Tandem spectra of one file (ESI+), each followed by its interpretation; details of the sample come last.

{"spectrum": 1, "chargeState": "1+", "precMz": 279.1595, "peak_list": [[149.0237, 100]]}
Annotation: C16H23O4+; most likely C16H22O4 as [M+H]+. No structure assigned. Class: Benzene and substituted derivatives. Retention 2015 s.
Peak assignments: 149.0237 C8H5O3+
Candidates for C16H22O4 [M+H]+, with the chance of each: Dibutyl phthalate, CCCCOC(=O)c1ccccc1C(=O)OCCCC, p=30%; Diisobutyl phthalate, CC(C)COC(=O)c1ccccc1C(=O)OCC(C)C, p=7%; Octyl hydrogen phthalate, CCCCCCCCOC(=O)c1ccccc1C(=O)O, p=6%; none of these, p=57%

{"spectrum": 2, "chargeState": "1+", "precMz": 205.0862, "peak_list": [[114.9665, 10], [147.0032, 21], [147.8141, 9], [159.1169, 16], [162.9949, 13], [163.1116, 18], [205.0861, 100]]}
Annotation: Ion formula probably C12H13O3+. A better scan would help confirm this. Retention 2012 s.

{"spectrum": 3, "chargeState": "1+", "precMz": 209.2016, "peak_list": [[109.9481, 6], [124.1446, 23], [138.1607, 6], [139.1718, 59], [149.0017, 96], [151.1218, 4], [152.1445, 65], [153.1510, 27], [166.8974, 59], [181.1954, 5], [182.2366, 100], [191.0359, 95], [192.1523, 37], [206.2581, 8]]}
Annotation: Ion formula probably C13H25N2+. A better scan would help confirm this. Retention 2008 s.

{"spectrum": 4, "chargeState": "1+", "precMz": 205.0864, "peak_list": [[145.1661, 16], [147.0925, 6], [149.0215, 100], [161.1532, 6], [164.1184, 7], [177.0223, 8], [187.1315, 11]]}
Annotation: Ion formula probably C12H13O3+. A better scan would help confirm this. Some main peaks are unassigned, so the spectrum may be mixed. Retention 2002 s.

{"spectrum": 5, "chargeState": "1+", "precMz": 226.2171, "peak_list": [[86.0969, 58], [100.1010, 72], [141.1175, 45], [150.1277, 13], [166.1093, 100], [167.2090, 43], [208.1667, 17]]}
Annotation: Fragments with one fitting formula: 86.0969 C5H12N+. Retention 2024 s.

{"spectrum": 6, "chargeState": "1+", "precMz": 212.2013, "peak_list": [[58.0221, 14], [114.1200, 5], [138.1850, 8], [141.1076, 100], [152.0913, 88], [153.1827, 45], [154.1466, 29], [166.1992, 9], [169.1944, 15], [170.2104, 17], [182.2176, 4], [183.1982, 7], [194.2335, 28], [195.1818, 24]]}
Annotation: Ion formula probably C13H26NO+. Retention 2016 s.

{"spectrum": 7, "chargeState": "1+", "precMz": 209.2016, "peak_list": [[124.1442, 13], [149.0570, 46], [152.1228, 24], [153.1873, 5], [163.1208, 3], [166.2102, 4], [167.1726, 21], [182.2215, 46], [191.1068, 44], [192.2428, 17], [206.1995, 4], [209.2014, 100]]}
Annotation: Likely siloxane background ion. A better scan would help confirm this. Retention 2020 s.

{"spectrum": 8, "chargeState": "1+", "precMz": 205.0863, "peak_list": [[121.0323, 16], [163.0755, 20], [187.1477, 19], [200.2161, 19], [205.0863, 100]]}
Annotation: C12H13O3+; most likely C12H12O3 as [M+H]+. No structure assigned. Retention 2023 s.

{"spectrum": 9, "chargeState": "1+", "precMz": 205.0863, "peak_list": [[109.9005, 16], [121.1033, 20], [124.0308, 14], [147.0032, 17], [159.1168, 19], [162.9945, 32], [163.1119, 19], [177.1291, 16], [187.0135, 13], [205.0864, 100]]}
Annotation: Ion formula probably C12H13O3+. A better scan would help confirm this. Retention 2035 s.

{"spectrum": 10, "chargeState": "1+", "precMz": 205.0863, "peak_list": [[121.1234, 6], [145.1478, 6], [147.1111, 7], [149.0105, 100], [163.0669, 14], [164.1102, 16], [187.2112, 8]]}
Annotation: Ion formula probably C12H13O3+. A better scan would help confirm this. Some main peaks are unassigned, so the spectrum may be mixed. Retention 2023 s.

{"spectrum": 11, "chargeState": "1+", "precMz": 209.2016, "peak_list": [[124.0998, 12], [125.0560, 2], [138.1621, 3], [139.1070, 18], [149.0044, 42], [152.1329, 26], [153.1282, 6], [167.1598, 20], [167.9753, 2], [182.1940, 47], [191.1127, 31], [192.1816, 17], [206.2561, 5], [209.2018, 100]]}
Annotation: Likely siloxane background ion. A better scan would help confirm this. Retention 2031 s.

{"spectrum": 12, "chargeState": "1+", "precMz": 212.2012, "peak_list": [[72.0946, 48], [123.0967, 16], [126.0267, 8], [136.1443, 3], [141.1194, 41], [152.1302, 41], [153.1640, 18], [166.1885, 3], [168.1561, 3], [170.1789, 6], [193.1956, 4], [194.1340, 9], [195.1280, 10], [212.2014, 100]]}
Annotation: Ion formula probably C13H26NO+. Retention 2027 s.

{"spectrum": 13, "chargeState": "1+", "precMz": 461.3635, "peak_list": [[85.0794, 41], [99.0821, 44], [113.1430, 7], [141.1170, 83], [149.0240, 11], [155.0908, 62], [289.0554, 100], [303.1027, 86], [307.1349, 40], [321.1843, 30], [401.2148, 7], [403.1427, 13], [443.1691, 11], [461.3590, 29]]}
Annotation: Ion formula probably C29H49O4+. This ion alone may not settle the call. Some main peaks are unassigned, so the spectrum may be mixed. Retention 2028 s.

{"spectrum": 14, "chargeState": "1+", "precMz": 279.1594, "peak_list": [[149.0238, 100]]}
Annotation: C16H23O4+; most likely C16H22O4 as [M+H]+. No structure assigned. Class: Benzene and substituted derivatives. Retention 2037 s.
Peak assignments: 149.0238 C8H5O3+
Candidates for C16H22O4 [M+H]+, with the chance of each: Dibutyl phthalate, CCCCOC(=O)c1ccccc1C(=O)OCCCC, p=30%; Diisobutyl phthalate, CC(C)COC(=O)c1ccccc1C(=O)OCC(C)C, p=8%; Octyl hydrogen phthalate, CCCCCCCCOC(=O)c1ccccc1C(=O)O, p=7%; none of these, p=55%

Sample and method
Organism or sample type: Homo sapiens
Instrument: LTQ Velos ETD
Material: cerebrospinal fluid
Clinical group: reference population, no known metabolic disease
Method: LC-MS/MS lipidomics, positive mode
Study: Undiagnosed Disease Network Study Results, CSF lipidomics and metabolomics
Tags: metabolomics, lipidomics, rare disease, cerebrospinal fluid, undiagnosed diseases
